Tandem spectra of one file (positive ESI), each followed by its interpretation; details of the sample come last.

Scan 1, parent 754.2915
126.053	28
138.054	48	C7H8NO2+
144.068	21
168.065	22	C8H10NO3+
186.074	38
205.093	9
239.127	10	C13H19O4+
245.933	12
276.107	100	C11H18NO7+
294.119	11	C11H20NO8+
349.133	9	C11H25O12+
366.120	8
479.191	81	C24H31O10+
480.201	16	C27H30NO7+
652.363	10
693.092	9
727.954	12
731.930	11
Annotation: Tentative composition C35H48NO17+. (p = 0.60). Eluted at 1.9 min.

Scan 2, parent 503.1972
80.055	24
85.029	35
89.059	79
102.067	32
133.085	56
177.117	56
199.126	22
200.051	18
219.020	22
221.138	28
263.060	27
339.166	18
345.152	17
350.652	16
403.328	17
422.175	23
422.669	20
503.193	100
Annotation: By mass alone: 89.059 C4H9O2+, 85.029 C4H5O2+. Possible markers: 89.059 (polyethylene glycol unit). Eluted at 3.8 min.

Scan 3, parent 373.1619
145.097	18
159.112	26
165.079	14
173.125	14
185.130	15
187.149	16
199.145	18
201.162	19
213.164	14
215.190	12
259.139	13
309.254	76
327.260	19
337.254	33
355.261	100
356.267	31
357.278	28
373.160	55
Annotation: Tentative composition C19H26NaO6+. Much of the strong signal is not assigned to this ion. Eluted at 5.1 min.

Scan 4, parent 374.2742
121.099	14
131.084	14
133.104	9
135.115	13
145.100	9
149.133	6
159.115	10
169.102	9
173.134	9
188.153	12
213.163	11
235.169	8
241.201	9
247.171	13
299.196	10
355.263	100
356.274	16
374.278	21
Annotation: By mass alone: 169.102 C13H13+, 145.100 C11H13+. Eluted at 4.3 min.

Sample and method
Organism or sample type: Homo sapiens
MS platform: maXis impact HD
Sample: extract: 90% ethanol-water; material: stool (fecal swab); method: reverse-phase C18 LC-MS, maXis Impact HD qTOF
Data set: American Gut Phase 1 - Metabolomics
Repository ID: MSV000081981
